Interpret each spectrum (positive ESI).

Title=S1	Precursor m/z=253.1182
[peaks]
- 91.055 : 3
- 103.053 : 36 = C8H7+
- 105.072 : 3
- 107.049 : 11 = C7H7O+
- 117.056 : 4 = C5H9O3+
- 119.068 : 4
- 120.081 : 100 = C8H10N+
- 121.080 : 9
- 122.092 : 3
- 124.089 : 3
- 128.065 : 6
- 132.072 : 4
- 136.059 : 4
- 144.077 : 5
- 164.973 : 3
Interpretation: Tentatively H-Phe-Ser-OH, NC(Cc1ccccc1)C(=O)NC(CO)C(=O)O or a related isomer (C12H16N2O4, [M+H]+). Class: Carboxylic acids and derivatives. Estimated probability 0.52. Eluted at 2.6 min.
Candidates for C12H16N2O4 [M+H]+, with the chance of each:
- H-Phe-Ser-OH, NC(Cc1ccccc1)C(=O)NC(CO)C(=O)O: 0.42
- not listed: 0.58

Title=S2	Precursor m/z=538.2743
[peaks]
- 126.023 : 4 = C2H8NO3S+
- 337.257 : 2
- 355.266 : 3
- 356.267 : 2
- 373.272 : 1
- 462.272 : 6 = C26H40NO4S+ loss of H5NaO3
- 463.280 : 3 = C25H44NaO4S+ loss of CHNO3
- 480.284 : 5
- 481.284 : 2
- 502.256 : 2
- 518.232 : 9
- 519.235 : 4
- 520.264 : 32 = C26H43NNaO6S+ loss of H2O
- 521.264 : 14
- 522.265 : 6
- 523.269 : 1
- 536.243 : 8
- 538.275 : 100 = precursor
Interpretation: C26H45NNaO7S+; most likely C26H45NO7S as [M+Na]+. No structure assigned. A better scan would help confirm this. Estimated probability 0.72. Eluted at 3.9 min.
Candidates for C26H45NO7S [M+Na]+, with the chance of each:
- taurohyocholic acid, CC(CCC(=O)NCCS(=O)(=O)O)C1CCC2C3C(O)C(O)C4CC(O)CCC4(C)C3CCC12C: 0.07
- CC(CCC(=O)NCCS(=O)(=O)O)C1CCC2C3(O)CCC4CC(O)CCC4(C)C3CC(O)C12C: 0.04
- not listed: 0.89

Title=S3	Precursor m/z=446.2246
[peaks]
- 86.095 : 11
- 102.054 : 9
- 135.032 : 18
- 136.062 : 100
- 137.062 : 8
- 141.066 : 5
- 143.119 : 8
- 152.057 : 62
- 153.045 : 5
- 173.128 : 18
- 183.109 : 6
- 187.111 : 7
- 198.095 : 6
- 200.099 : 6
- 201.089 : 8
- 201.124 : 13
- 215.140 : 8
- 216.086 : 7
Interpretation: Small ions: 102.054 C4H8NO2+, 86.095 C5H12N+. Formula: undetermined. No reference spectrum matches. Eluted at 2.5 min.

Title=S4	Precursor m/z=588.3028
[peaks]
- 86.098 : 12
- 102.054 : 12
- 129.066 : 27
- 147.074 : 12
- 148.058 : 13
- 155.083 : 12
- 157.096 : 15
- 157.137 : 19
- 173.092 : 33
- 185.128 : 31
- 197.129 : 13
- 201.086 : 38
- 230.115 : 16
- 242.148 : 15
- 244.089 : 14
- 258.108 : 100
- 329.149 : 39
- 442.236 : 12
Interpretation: Small ions: 102.054 C4H8NO2+, 86.098 C5H12N+. Formula: undetermined. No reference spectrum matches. Eluted at 3.2 min.

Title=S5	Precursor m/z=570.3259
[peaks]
- 143.119 : 5 = C7H15N2O+
- 155.084 : 7 = C12H11+
- 157.097 : 12 = C7H13N2O2+
- 169.133 : 8 = C9H17N2O+
- 183.113 : 9 = C9H15N2O2+
- 186.087 : 23 = C7H12N3O3+
- 199.108 : 4 = C9H15N2O3+
- 215.140 : 100 = C10H19N2O3+
- 216.146 : 16 = C8H18N5O2+
- 228.136 : 5
- 229.129 : 16 = C9H17N4O3+
- 254.148 : 6
- 257.124 : 25
- 257.161 : 6 = C11H21N4O3+
- 285.151 : 6
- 311.173 : 11
- 328.197 : 11
- 356.196 : 8 = C15H26N5O5+
Interpretation: C25H44N7O8+; most likely C25H43N7O8 as [M+H]+. No structure assigned. Estimated probability 0.73. Eluted at 2.9 min.

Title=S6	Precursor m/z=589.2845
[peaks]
- 102.054 : 38 = C4H8NO2+
- 129.067 : 17 = C5H9N2O2+
- 148.061 : 12
- 157.133 : 19 = C8H17N2O+
- 173.090 : 23
- 185.098 : 15
- 185.131 : 13 = C14H17+
- 188.071 : 15 = C11H10NO2+
- 201.087 : 25
- 215.138 : 13 = C10H19N2O3+
- 216.098 : 17 = C8H14N3O4+
- 230.125 : 13 = C8H16N5O3+
- 242.147 : 12 = C6H20N5O5+
- 258.112 : 100 = C15H16NO3+
- 259.114 : 15
- 261.149 : 12 = C16H21O3+
- 329.146 : 34
- 353.193 : 12
Interpretation: C24H41N6O11+; most likely C24H40N6O11 as [M+H]+. No structure assigned. A better scan would help confirm this. Estimated probability 0.89. Eluted at 2.8 min.

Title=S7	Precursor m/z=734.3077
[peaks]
- 81.034 : 11 = C5H5O+
- 129.104 : 100 = C6H13N2O+
- 186.092 : 11 = C12H12NO+
- 201.086 : 12
- 213.085 : 34
- 226.119 : 60 = C10H16N3O3+
- 244.095 : 18
- 244.126 : 81 = C5H18N5O6+
- 316.150 : 13
- 355.163 : 27
- 362.138 : 56
- 373.172 : 31
- 441.191 : 21
- 470.226 : 11
- 490.229 : 14
- 531.212 : 15
- 585.252 : 15
- 734.301 : 87 = precursor
Interpretation: C29H48N7O13S+; most likely C29H47N7O13S as [M+H]+. No structure assigned. A better scan would help confirm this. Estimated probability 0.83. Eluted at 2.8 min.

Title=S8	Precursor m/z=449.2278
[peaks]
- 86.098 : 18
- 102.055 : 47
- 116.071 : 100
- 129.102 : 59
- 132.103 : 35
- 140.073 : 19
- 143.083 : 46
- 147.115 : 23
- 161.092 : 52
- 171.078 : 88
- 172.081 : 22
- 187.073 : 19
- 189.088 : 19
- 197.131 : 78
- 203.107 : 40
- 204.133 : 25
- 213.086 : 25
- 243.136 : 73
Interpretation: Small ions: 116.071 C5H10NO2+, 102.055 C4H8NO2+, 86.098 C5H12N+. Formula candidates: C23H33N2O7+ (score 0.17, explains 93%). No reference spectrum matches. Eluted at 3.5 min.

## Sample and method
Species: Mus musculus
Acquired on: maXis
Preparation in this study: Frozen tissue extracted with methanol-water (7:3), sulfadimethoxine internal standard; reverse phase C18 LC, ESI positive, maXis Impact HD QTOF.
Extract: methanol-water (7:3)
Method: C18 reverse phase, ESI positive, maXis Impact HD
Material: jejunum
Health: healthy
Background: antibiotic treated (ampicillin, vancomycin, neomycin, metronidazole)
Treatment: gavage of Glycocholic acid
Project: Antibiotic Mice All Tissue
MassIVE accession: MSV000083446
